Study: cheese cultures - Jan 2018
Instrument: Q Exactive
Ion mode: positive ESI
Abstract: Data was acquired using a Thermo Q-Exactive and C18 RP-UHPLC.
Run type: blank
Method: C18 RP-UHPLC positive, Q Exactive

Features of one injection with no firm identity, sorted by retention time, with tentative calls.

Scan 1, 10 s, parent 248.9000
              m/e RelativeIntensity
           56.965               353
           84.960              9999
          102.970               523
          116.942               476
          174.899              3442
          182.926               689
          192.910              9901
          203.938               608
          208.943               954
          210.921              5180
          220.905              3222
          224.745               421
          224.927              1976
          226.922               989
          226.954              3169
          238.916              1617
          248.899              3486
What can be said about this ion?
Reads as inorganic or metal-containing ion. (p = 0.80)

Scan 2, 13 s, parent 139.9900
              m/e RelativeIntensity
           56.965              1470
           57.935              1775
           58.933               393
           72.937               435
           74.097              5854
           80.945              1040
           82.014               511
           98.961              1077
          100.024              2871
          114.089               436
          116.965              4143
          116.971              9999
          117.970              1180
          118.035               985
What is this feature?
Reads as inorganic or metal-containing ion. (p = 0.80)

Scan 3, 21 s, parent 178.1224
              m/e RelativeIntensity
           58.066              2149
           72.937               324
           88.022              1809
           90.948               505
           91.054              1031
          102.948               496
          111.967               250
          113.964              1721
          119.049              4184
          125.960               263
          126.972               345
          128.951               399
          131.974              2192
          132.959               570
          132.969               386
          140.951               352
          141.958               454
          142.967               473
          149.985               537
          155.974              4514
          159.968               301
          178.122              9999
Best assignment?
Composition C11H16NO+; not identified further.

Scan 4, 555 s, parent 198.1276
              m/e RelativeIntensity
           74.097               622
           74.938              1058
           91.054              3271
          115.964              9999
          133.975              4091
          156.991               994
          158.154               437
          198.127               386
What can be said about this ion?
Composition C14H16N+; not identified further. Some main peaks are unassigned, so the spectrum may be mixed.

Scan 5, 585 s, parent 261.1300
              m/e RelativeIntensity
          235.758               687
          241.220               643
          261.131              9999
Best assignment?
Composition C10H22NaO6+; not identified further. This ion alone may not settle the call.

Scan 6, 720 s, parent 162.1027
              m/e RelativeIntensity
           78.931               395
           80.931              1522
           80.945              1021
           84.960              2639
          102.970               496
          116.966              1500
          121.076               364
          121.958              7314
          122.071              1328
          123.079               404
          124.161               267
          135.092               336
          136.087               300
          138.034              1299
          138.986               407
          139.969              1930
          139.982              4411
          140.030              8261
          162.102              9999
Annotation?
Best ion formula, uncertain: C9H12N3+. This spectrum alone may not be enough to confirm it. Some main peaks are unassigned, so the spectrum may be mixed.
